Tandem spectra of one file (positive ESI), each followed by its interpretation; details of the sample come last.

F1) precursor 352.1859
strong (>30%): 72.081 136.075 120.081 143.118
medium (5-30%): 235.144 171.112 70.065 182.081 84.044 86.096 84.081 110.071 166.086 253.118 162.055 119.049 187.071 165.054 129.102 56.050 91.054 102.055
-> Fragment formulas: 136.075 C8H10NO+, 120.081 C8H10N+, 72.081 C4H10N+. [M+H]+ of C17H25N3O5; a weak lead is Val-Ala-Tyr, CC(NC(=O)C(N)C(C)C)C(=O)NC(Cc1ccc(O)cc1)C(=O)O or something close to it. Confidence 0.52. RT 1.8 min.
Possible structures for C17H25N3O5 [M+H]+ (probability): Val-Ala-Tyr, CC(NC(=O)C(N)C(C)C)C(=O)NC(Cc1ccc(O)cc1)C(=O)O 0.36; Ala-Val-Tyr, CC(N)C(=O)NC(C(=O)NC(Cc1ccc(O)cc1)C(=O)O)C(C)C 0.03; something else 0.61

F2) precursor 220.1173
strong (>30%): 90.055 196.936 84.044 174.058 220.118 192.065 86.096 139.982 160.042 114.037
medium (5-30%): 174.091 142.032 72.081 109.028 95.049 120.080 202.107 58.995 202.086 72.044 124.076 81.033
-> Mass differences fit H2O to 202.107. Fragments: 90.055 C3H8NO2+, 86.096 C5H12N+, 84.044 C4H6NO+, 72.081 C4H10N+. [M+H]+ of C9H17NO5; a weak lead is pantothenic acid, CC(C)(CO)C(O)C(=O)NCCC(=O)O or something close to it. Confidence 0.59. RT 1.8 min.
Possible structures for C9H17NO5 [M+H]+ (probability): pantothenic acid, CC(C)(CO)C(O)C(=O)NCCC(=O)O 0.49; 3-[(2,4-dihydroxy-4-methylpentanoyl)amino]propanoic acid, CC(C)(O)CC(O)C(=O)NCCC(=O)O 0.03; something else 0.48

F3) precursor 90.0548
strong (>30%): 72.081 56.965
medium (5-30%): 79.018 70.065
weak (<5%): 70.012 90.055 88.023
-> Ion formula C3H8NO2+; adduct and structure open. May be an in-source fragment. Some main peaks are unassigned, so the spectrum may be mixed. RT 1.8 min.

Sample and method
Organism or sample type: Mus musculus
MS platform: Q Exactive
Preparation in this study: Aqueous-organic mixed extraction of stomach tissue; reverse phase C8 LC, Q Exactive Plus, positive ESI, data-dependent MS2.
This injection: material: stomach tissue; method: C8 reverse phase, positive ESI, Q Exactive Plus, ddMS2; health: uninfected; time: 12 days; stomach position: right
Title: Mice GIMap Stomach Positive
